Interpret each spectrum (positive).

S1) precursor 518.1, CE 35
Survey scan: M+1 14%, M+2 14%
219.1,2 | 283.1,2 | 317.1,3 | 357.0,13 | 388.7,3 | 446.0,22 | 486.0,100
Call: Reads as inorganic or metal-containing ion. Estimated probability 0.65. RT 27.1 min.

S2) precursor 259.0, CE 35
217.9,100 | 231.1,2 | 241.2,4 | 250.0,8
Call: Reads as inorganic or metal-containing ion. Estimated probability 0.65. RT 32.3 min.

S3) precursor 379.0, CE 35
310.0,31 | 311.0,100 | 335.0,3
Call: Reads as inorganic or metal-containing ion. Estimated probability 0.65. RT 26.4 min.

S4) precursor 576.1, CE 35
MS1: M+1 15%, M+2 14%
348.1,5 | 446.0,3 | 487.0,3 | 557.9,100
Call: Reads as inorganic or metal-containing ion. Estimated probability 0.65. RT 26.9 min.

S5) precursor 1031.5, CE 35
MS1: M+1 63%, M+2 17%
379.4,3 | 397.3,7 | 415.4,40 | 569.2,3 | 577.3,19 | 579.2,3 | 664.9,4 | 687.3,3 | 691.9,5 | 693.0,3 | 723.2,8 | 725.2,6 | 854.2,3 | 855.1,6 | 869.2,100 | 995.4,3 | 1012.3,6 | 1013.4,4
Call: Tentative composition C51H83O21+. This scan alone may not settle the call. RT 24.4 min.

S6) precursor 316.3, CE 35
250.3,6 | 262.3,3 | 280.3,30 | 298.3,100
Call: Ion formula C18H38NO3+; adduct and structure open. This scan alone may not settle the call. The spectrum may be mixed. RT 33.7 min.

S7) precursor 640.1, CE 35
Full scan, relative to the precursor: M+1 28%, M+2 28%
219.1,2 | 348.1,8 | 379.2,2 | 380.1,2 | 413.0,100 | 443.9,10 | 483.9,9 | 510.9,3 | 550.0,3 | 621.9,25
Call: Reads as inorganic or metal-containing ion. Estimated probability 0.65. RT 29.9 min.

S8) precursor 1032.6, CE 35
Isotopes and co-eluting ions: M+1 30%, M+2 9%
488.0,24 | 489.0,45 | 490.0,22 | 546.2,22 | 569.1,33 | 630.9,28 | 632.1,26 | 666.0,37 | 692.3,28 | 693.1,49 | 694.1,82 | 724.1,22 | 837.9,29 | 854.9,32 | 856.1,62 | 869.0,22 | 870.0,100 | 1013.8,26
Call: Tentative composition C51H83O21+. The selected precursor is its M+1 isotope peak. RT 24.3 min.

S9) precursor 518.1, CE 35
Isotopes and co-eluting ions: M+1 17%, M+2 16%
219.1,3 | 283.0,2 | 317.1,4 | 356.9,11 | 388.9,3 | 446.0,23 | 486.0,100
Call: Reads as inorganic or metal-containing ion. Estimated probability 0.65. RT 27.0 min.

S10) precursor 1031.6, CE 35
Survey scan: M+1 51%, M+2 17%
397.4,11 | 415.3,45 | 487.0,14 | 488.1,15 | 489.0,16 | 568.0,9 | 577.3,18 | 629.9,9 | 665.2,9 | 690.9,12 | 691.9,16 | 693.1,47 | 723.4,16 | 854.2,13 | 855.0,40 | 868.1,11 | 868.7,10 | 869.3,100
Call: Tentative composition C51H83O21+. This scan alone may not settle the call. RT 24.3 min.

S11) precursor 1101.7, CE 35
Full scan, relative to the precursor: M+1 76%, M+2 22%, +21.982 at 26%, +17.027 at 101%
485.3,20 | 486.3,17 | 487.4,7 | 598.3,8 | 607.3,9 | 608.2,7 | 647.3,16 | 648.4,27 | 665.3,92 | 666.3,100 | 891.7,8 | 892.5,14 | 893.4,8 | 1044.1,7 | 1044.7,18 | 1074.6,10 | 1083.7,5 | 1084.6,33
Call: Tentatively Aureobasidin A, CCC(C)C1NC(=O)C2CCCN2C(=O)C(Cc2ccccc2)N(C)C(=O)C(Cc2ccccc2)NC(=O)C(C(C)C)N(C)C(=O)C(C(C)CC)OC(=O)C(C(C)(C)O)N(C)C(=O)C(CC(C)C)NC(=O)C(C(C)C)N(C)C1=O or a related isomer (C60H92N8O11, [M+H]+). Estimated probability 0.52. RT 29.2 min.
Candidates for C60H92N8O11 [M+H]+, with the chance of each: Aureobasidin A, CCC(C)C1NC(=O)C2CCCN2C(=O)C(Cc2ccccc2)N(C)C(=O)C(Cc2ccccc2)NC(=O)C(C(C)C)N(C)C(=O)C(C(C)CC)OC(=O)C(C(C)(C)O)N(C)C(=O)C(CC(C)C)NC(=O)C(C(C)C)N(C)C1=O 32% | not listed 68%

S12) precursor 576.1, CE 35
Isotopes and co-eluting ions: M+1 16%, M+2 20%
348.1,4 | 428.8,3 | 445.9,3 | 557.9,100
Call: Reads as inorganic or metal-containing ion. Estimated probability 0.65. RT 26.9 min.

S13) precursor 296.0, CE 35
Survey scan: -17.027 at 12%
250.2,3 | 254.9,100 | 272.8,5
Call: Reads as inorganic or metal-containing ion. Estimated probability 0.65. RT 26.5 min.

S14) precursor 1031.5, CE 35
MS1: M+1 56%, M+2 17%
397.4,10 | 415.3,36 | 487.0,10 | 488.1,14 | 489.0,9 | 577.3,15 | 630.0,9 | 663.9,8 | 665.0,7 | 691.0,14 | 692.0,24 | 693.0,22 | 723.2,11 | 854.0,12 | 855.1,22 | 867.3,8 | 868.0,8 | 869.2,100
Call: Tentative composition C51H83O21+. This scan alone may not settle the call. RT 24.3 min.

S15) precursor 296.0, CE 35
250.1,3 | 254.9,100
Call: Reads as inorganic or metal-containing ion. Estimated probability 0.65. RT 26.4 min.

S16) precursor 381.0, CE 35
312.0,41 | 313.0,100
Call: Reads as inorganic or metal-containing ion. This scan alone may not settle the call. Estimated probability 0.78. RT 26.3 min.

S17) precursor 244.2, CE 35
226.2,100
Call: Tentative composition C13H26NO3+. RT 31.1 min.

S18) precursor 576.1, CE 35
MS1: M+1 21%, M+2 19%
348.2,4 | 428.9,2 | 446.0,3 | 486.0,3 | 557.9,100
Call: Reads as inorganic or metal-containing ion. Estimated probability 0.65. RT 27.0 min.

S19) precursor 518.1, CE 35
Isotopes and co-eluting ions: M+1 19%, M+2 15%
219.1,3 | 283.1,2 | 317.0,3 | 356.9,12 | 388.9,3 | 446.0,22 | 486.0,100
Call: Reads as inorganic or metal-containing ion. Estimated probability 0.65. RT 27.0 min.

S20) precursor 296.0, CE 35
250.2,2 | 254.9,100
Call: Reads as inorganic or metal-containing ion. Estimated probability 0.65. RT 26.5 min.

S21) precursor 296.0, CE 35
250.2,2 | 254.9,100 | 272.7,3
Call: Reads as inorganic or metal-containing ion. Estimated probability 0.65. RT 26.4 min.

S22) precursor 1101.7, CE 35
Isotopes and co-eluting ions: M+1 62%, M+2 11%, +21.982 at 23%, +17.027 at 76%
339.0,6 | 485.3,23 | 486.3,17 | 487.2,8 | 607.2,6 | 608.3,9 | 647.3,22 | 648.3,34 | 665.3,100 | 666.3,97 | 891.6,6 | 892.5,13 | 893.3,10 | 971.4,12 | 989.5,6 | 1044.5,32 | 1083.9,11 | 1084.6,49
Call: Tentatively Aureobasidin A, CCC(C)C1NC(=O)C2CCCN2C(=O)C(Cc2ccccc2)N(C)C(=O)C(Cc2ccccc2)NC(=O)C(C(C)C)N(C)C(=O)C(C(C)CC)OC(=O)C(C(C)(C)O)N(C)C(=O)C(CC(C)C)NC(=O)C(C(C)C)N(C)C1=O or a related isomer (C60H92N8O11, [M+H]+). Estimated probability 0.56. RT 33.0 min.

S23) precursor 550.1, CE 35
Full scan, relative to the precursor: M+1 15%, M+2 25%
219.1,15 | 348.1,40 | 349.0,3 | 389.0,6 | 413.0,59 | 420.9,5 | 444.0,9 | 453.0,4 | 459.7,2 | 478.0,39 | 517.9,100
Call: Reads as inorganic or metal-containing ion. Estimated probability 0.65. RT 28.6 min.

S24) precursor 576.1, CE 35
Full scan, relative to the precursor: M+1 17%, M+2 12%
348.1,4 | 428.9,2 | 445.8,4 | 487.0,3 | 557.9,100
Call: Reads as inorganic or metal-containing ion. Estimated probability 0.65. RT 26.9 min.

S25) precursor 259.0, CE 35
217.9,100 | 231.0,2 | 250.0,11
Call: Reads as inorganic or metal-containing ion. Estimated probability 0.65. RT 31.9 min.

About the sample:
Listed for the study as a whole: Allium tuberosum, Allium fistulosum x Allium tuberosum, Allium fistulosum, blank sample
Acquired on: LTQ-FT (Thermo Fisher Scientific)
Run details: tissue: leaf; cultivar: Nissatonegi; organism: Allium fistulosum
Dataset: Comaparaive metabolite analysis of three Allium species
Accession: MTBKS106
